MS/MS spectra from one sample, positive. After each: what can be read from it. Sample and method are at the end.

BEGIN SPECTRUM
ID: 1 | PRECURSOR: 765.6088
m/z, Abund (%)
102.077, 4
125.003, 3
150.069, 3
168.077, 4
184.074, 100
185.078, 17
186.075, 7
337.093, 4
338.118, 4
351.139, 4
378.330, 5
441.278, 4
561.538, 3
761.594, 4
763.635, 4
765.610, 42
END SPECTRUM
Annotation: Tentative composition C41H86N2O8P+. This scan alone may not settle the call. Estimated probability 0.70. Elutes at 541 s.
Annotated peaks: 184.074 C5H15NO4P+; 186.075 C8H12NO4+; 765.610 C41H86N2O8P+ precursor

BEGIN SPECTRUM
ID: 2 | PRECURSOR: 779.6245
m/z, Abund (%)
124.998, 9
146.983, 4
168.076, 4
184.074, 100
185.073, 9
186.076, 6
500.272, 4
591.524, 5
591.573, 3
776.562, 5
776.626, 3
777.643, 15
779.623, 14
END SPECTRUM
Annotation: A weak lead: PC 34:0, C42H84NO8P, [M+NH4]+. This scan alone may not settle the call. Estimated probability 0.61. Elutes at 589 s.
Annotated peaks: 124.998 C4HN2O3+; 184.074 C5H15NO4P+; 779.623 C42H88N2O8P+ precursor

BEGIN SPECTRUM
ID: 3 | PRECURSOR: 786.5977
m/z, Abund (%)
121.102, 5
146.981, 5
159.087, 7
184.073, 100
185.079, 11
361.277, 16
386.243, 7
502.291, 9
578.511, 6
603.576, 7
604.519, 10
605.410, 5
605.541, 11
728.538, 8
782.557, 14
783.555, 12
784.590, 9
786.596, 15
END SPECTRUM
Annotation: Tentative composition C44H85NO8P+. Estimated probability 0.84. Elutes at 593 s.
Annotated peaks: 121.102 C9H13+; 184.073 C5H15NO4P+; 502.291 C25H45NO7P+

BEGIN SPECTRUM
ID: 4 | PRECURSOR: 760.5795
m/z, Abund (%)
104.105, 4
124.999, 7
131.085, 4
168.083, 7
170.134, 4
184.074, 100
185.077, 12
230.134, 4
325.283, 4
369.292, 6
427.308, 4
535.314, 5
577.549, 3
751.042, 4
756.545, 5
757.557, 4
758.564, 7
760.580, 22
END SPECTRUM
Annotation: Likely formula C42H82NO8P ([M+H]+, ion C42H83NO8P+). Estimated probability 0.92. Elutes at 557 s.
Annotated peaks: 184.074 C5H15NO4P+; 760.580 C42H83NO8P+ precursor

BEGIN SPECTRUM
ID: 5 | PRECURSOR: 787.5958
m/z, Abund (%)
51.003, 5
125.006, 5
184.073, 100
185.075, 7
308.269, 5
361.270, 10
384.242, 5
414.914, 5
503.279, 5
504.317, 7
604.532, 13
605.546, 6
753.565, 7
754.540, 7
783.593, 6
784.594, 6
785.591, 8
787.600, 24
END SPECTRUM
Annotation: Likely formula C43H80NO8P ([M+NH4]+, ion C43H84N2O8P+). Estimated probability 0.79. Elutes at 589 s.
Annotated peaks: 184.073 C5H15NO4P+; 361.270 C18H37N2O5+; 503.279 C25H44O8P+; 604.532 C38H70NO4+; 787.600 C43H84N2O8P+ precursor

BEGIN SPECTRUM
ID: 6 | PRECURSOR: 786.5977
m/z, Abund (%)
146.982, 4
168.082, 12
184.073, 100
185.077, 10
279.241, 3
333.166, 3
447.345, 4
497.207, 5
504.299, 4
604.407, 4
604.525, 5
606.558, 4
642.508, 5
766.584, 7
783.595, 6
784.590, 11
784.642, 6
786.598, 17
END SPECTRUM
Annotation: Tentative composition C44H85NO8P+. This scan alone may not settle the call. Estimated probability 0.87. Elutes at 591 s.
Annotated peaks: 168.082 C12H10N+; 184.073 C5H15NO4P+; 447.345 C28H47O4+; 642.508 C33H73NO8P+; 786.598 C44H85NO8P+ precursor

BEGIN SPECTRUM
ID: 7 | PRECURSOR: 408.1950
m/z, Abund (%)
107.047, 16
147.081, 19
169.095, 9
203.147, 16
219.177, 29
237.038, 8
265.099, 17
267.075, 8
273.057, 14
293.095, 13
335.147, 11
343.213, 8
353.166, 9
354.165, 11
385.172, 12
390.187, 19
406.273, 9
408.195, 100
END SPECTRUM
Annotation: Precursor loses H2O to 390.187, 3 H2O to 354.165. Elutes at 423 s.

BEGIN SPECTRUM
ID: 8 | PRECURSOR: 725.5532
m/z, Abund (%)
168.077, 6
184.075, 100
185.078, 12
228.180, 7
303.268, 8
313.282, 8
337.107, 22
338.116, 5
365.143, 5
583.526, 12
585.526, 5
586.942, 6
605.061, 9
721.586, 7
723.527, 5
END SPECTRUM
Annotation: Tentative composition C41H78N2O6P+. This scan alone may not settle the call. Estimated probability 0.69. Elutes at 584 s.
Annotated peaks: 303.268 C21H35O+

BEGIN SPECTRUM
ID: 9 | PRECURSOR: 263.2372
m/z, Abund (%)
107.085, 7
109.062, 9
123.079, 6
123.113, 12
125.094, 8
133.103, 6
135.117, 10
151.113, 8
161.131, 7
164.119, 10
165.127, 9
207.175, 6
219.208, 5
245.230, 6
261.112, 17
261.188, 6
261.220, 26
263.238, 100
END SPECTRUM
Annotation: The ion is C18H31O+. Elutes at 550 s.

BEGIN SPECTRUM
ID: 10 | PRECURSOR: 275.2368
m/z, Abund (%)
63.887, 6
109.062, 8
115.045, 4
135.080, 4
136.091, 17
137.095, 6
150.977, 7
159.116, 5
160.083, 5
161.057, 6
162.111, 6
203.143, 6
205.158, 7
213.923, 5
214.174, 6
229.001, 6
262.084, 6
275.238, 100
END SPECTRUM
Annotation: Tentative composition C19H31O+. This scan alone may not settle the call. Elutes at 389 s.

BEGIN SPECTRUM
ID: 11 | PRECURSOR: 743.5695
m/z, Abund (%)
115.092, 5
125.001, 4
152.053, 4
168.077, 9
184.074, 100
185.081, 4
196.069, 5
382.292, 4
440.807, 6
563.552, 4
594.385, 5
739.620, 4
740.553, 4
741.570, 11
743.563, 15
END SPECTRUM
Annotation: A weak lead: SM 36:3;O3, C41H79N2O7P, [M+H]+. This scan alone may not settle the call. Estimated probability 0.70. Elutes at 584 s.
Annotated peaks: 125.001 C2H6O4P+; 184.074 C5H15NO4P+; 185.081 C9H13O4+; 743.563 C41H80N2O7P+ precursor

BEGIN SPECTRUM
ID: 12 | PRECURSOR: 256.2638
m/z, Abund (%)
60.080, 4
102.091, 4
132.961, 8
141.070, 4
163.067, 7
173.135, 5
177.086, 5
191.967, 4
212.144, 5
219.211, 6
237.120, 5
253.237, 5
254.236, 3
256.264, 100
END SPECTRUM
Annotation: Tentative composition C16H34NO+. This spectrum alone may not be enough to confirm it. Elutes at 541 s.

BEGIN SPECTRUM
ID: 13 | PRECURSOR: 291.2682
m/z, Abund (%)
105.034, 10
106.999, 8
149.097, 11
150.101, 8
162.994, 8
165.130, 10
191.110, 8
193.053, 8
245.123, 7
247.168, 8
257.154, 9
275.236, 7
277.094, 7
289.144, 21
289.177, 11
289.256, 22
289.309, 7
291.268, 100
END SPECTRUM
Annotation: Tentative composition C20H35O+. Elutes at 418 s.

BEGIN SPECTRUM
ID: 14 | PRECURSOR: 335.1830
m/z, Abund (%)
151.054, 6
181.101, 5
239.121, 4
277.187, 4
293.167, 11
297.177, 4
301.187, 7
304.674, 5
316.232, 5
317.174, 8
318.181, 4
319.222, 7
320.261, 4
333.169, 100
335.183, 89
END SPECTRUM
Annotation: Tentative composition C17H28NaO5+. Another ion of the same compound would help confirm this. Elutes at 404 s.

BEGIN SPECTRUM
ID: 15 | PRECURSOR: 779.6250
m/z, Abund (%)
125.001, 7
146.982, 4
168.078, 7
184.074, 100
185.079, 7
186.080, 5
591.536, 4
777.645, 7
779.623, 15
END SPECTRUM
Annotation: Tentative composition C42H88N2O8P+. This scan alone may not settle the call. Estimated probability 0.68. Elutes at 573 s.
Annotated peaks: 125.001 C2H6O4P+; 168.078 C5H15NO3P+; 184.074 C5H15NO4P+; 779.623 C42H88N2O8P+ precursor

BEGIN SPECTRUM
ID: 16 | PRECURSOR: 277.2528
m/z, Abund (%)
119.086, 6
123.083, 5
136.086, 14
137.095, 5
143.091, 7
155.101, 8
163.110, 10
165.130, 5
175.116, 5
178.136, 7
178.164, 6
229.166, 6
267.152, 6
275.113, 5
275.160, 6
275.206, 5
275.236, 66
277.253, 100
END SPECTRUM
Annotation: Tentative composition C19H33O+. This scan alone may not settle the call. Elutes at 393 s.

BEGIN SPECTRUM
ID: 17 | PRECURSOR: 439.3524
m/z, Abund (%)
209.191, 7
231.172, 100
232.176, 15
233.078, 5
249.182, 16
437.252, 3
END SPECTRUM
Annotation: Formula candidates: C25H47N2O4+ 0.49. Elutes at 485 s.

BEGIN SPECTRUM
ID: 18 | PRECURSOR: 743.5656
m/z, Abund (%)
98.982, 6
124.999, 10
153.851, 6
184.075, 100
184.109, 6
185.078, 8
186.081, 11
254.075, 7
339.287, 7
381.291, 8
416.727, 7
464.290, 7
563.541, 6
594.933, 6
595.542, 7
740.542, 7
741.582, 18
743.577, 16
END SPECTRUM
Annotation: A weak lead: SM 36:3;O3, C41H79N2O7P, [M+H]+. This scan alone may not settle the call. Estimated probability 0.68. Elutes at 582 s.
Annotated peaks: 184.109 C6H19NO3P+; 595.542 C36H71N2O4+; 743.577 C41H80N2O7P+ precursor

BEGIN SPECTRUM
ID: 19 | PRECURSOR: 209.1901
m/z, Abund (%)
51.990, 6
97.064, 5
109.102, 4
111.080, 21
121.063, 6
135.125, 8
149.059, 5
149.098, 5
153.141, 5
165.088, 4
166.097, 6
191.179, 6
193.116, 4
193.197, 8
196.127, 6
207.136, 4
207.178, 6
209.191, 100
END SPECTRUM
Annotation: Likely formula C14H24O ([M+H]+, ion C14H25O+). Elutes at 514 s.

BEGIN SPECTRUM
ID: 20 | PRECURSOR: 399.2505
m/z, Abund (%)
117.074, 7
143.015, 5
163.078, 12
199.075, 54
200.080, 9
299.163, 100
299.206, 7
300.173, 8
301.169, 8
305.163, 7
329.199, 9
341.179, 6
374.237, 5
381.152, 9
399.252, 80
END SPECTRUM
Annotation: Tentatively Tri(butoxyethyl)phosphate, CCCCOCCOP(=O)(OCCOCCCC)OCCOCCCC or a related isomer (C18H39O7P, [M+H]+). Estimated probability 0.67. Elutes at 464 s.
Annotated peaks: 299.163 C12H28O6P+; 399.252 C18H40O7P+ precursor
Structure candidates for C18H39O7P [M+H]+, most likely first: Tri(butoxyethyl)phosphate, CCCCOCCOP(=O)(OCCOCCCC)OCCOCCCC 0.70; tris[1-(2-methylpropoxy)ethyl] phosphate, CC(C)COC(C)OP(=O)(OC(C)OCC(C)C)OC(C)OCC(C)C 0.06; not listed 0.24

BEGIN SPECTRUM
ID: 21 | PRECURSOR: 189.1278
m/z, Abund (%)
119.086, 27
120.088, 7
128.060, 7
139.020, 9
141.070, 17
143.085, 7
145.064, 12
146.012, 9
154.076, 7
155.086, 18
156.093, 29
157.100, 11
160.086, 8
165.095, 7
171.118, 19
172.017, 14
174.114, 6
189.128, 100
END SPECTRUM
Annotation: Likely formula C13H16O ([M+H]+, ion C13H17O+). Estimated probability 0.77. Elutes at 428 s.
Annotated peaks: 119.086 C9H11+ loss of C4H6O; 141.070 C11H9+ loss of C2H8O; 143.085 C11H11+ loss of C2H6O; 145.064 C10H9O+ loss of C3H8; 155.086 C12H11+ loss of CH6O; 157.100 C12H13+ loss of CH4O; 171.118 C13H15+ loss of H2O; 189.128 C13H17O+ precursor
Structure candidates for C13H16O [M+H]+, most likely first: 2,4-dimethyltricyclo[6.3.0.03,6]undeca-1,3(6),7-trien-4-ol, Cc1c2c(cc3c1C(C)(O)C3)CCC2 0.06; Cc1cccc2c1C1(C)CCC2(C)O1 0.04; not listed 0.90

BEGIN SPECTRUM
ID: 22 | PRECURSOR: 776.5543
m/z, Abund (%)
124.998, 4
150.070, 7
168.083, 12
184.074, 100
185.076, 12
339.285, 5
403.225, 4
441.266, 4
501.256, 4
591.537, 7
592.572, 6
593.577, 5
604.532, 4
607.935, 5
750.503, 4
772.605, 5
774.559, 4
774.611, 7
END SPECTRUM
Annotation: Tentative composition C45H79NO7P+. This scan alone may not settle the call. Estimated probability 0.87. Elutes at 586 s.
Annotated peaks: 184.074 C5H15NO4P+; 591.537 C38H71O4+

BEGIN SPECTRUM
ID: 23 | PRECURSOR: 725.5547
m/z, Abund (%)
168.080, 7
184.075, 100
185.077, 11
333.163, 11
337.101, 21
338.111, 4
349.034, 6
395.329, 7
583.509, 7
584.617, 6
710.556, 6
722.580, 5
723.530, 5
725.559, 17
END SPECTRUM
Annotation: A weak lead: SM 36:4;O2, C41H77N2O6P, [M+H]+. This scan alone may not settle the call. Estimated probability 0.67. Elutes at 579 s.

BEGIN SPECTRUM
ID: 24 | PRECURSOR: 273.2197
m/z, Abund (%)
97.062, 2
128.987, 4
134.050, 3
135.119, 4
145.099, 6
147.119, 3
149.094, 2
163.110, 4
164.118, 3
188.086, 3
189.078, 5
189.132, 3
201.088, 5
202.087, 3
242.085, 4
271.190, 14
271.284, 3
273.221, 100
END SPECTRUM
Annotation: Tentative composition C17H30NaO+. Another ion of the same compound would help confirm this. Elutes at 555 s.

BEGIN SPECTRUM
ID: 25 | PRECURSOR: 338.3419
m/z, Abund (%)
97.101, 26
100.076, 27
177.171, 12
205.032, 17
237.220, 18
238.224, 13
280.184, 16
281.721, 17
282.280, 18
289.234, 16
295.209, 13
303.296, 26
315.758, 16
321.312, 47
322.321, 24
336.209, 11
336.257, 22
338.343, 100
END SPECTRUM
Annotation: Likely formula C22H43NO ([M+H]+, ion C22H44NO+). Elutes at 542 s.

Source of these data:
Organism or sample type: Tunicata
MS platform: Bruker Maxis qTOF
Preparation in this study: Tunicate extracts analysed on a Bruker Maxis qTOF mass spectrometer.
Sample metadata: method: Bruker Maxis qTOF; setting: South Africa marine collection; material: tunicate extract
Data set: South African Tunicate Collection
Accession: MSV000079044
